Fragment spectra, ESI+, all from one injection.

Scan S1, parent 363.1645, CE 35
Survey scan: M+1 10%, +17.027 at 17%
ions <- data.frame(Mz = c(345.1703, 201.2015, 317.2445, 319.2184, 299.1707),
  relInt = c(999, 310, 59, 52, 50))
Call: Ion formula probably C16H27O9+. The call may need more than this one scan. Much of the strong signal is not assigned to this ion. Retention time: 1729 s.

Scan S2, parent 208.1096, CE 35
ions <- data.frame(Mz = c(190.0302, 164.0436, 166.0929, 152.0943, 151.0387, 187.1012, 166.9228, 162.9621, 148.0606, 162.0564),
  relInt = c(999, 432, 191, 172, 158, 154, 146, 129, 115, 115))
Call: Unknown. Retention time: 1783 s.

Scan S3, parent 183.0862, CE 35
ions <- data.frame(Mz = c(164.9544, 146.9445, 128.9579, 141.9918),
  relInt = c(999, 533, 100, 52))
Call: Ion formula probably C6H15O6+. Much of the strong signal is not assigned to this ion. Retention time: 2036 s.

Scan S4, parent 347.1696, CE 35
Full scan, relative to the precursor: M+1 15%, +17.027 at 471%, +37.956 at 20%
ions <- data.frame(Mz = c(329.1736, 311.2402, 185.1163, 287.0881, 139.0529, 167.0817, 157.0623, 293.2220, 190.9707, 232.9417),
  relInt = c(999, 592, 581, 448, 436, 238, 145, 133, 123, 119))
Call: Losses from the precursor: C6H10O5 to 185.1163. Retention time: 1966 s.

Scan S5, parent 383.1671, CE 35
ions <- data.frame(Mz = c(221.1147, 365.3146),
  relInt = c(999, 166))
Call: Losses from the precursor: C6H10O5 to 221.1147. Retention time: 1768 s.

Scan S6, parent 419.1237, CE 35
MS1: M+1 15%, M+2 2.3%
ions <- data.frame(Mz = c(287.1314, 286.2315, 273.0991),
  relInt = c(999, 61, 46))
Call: Formula candidates: C23H19N2O6+ (score 0.47, explains 79%). Retention time: 1993 s.

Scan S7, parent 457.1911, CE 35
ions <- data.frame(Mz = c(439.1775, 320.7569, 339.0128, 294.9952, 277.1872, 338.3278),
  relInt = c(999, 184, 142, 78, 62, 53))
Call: No annotation. Retention time: 1744 s.

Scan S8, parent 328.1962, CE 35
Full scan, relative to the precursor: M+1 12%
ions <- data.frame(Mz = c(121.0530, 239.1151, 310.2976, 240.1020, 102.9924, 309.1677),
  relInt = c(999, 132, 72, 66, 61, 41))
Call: Formula candidates: C13H30NO8+ (score 0.46, explains 46%). Retention time: 1660 s.

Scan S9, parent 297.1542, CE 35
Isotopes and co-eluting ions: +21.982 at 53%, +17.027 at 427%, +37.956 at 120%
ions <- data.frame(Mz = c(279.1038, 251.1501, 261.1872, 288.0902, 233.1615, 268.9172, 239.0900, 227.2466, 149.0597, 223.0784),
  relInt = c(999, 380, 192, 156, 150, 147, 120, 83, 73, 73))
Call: Losses from the precursor: CH2O2 to 251.1501. Retention time: 1795 s.

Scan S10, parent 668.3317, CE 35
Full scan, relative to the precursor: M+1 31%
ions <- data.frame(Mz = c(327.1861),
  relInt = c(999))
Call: Formula candidates: C30H56NO11P2+ (score 0.29, explains 84%). Retention time: 1916 s.

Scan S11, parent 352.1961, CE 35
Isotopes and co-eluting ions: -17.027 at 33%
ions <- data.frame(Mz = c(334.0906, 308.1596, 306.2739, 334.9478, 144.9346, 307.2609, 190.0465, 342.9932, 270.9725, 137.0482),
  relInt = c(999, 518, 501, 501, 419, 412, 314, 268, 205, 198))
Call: No annotation. Retention time: 1917 s.

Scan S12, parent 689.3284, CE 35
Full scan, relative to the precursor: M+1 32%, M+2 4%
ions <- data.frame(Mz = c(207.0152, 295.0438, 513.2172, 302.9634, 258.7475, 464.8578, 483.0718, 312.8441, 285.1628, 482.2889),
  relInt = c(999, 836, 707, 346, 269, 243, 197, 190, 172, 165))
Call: Formula candidates: C36H53N2O7S2+ (score 0.10, explains 61%). Retention time: 2063 s.

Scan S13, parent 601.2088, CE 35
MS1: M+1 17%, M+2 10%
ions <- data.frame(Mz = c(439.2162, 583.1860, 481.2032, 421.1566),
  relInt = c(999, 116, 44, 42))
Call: Formula candidates: C22H37N2O17+ (score 0.12, explains 58%). Retention time: 1755 s.

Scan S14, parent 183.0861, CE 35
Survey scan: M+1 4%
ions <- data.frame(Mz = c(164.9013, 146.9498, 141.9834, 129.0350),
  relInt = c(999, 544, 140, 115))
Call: Ion formula probably C6H15O6+. Much of the strong signal is not assigned to this ion. Retention time: 1748 s.

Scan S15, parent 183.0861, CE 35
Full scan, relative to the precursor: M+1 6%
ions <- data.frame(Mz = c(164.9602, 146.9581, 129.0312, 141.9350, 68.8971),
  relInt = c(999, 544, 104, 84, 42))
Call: Ion formula probably C6H15O6+. Much of the strong signal is not assigned to this ion. Retention time: 1810 s.

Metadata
Listed for the study as a whole: Petroselinum crispum, blank sample
MS platform: LTQ-FT (Thermo Fisher Scientific)
This injection: tissue: shoot; cultivar: Paramount; treatment: greenhouse grown, 15N labeled; organism: Petroselinum crispum
Study: LC-MS analysis of parsley
